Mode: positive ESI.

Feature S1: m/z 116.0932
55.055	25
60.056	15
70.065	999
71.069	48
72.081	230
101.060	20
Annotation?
Small ions: 72.081 C4H10N+, 70.065 C4H8N+. Often a marker: 70.065 (proline immonium); isomers are possible. tR 0.2 min.

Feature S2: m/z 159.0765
60.081	423	C3H10N+ (C3HNO3 lost)
70.065	999	C4H8N+ (C2H3NO3 lost)
79.021	548
81.017	491
86.096	656
101.060	655	C5H9O2+ (CH2N2O lost)
113.071	594	C5H9N2O+ (CH2O2 lost)
113.082	278
114.055	205	C5H8NO2+ (CH3NO lost)
142.123	308
What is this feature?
Ion C6H11N2O3+, likely [M+H]+ of C6H10N2O3; structure open. tR 0.3 min.

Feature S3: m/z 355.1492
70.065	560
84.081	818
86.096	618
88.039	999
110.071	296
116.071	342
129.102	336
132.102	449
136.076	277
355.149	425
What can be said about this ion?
Tentative formulas, best first: C10H24N6O6P+ (score 0.55, explains 92%). The first would be C10H23N6O6P as [M+H]+. Under C10H24N6O6P+: main product ions: 132.102 C6H14NO2+, 129.102 C6H13N2O+, 116.071 C5H10NO2+, 110.071 C5H8N3+, 88.039 C3H6NO2+, 86.096 C5H12N+, 84.081 C5H10N+, 70.065 C4H8N+. tR 0.4 min.

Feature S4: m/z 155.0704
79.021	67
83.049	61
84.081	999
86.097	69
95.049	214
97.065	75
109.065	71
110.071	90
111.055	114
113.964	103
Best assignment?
Neutral losses: C2H4O2 to 95.049. Small ions: 111.055 C5H7N2O+, 110.071 C5H8N3+, 109.065 C7H9O+, 97.065 C6H9O+, 95.049 C6H7O+, 83.049 C5H7O+. tR 0.5 min.

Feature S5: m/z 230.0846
84.081	39
111.044	109	C6H7O2+
125.006	257	C6H5OS+
129.102	35
139.021	82	C7H7OS+ (C3H9NO2 lost)
185.027	999	C8H9O3S+ (C2H7N lost)
185.092	27
186.031	83
187.023	24
230.084	30	C10H16NO3S+ (precursor)
Identity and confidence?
Best ion formula, uncertain: C10H16NO3S+. tR 0.6 min.

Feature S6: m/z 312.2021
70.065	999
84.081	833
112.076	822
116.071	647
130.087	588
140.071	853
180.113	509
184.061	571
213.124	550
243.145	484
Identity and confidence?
Small ions: 112.076 C6H10NO+, 84.081 C5H10N+, 70.065 C4H8N+. Often a marker: 84.081 (lysine or pipecolate immonium), 70.065 (proline immonium); isomers are possible. Tentative formulas, best first: C13H30NO7+ (score 0.12, explains 72%). tR 0.6 min.

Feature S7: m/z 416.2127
81.034	151	C5H5O+
85.028	109	C4H5O2+
95.049	151	C6H7O+
99.044	213	C5H7O2+
113.060	101	C6H9O2+
125.060	132	C7H9O2+
141.055	174	C7H9O3+
155.070	999	C8H11O3+
156.074	116
173.081	95	C8H13O4+
Identity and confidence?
Ion C16H34NO11+, likely [M+NH4]+ of C16H30O11; structure open. tR 0.7 min.

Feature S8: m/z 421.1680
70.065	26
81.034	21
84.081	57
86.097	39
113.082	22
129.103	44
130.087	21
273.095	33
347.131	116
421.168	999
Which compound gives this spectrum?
Small ions: 130.087 C6H12NO2+, 129.103 C6H13N2O+, 113.082 C4H9N4+, 86.097 C5H12N+, 84.081 C5H10N+, 81.034 C5H5O+, 70.065 C4H8N+. Often a marker: 86.097 (leucine or isoleucine immonium), 84.081 (lysine or pipecolate immonium), 70.065 (proline immonium); isomers are possible. tR 0.8 min.

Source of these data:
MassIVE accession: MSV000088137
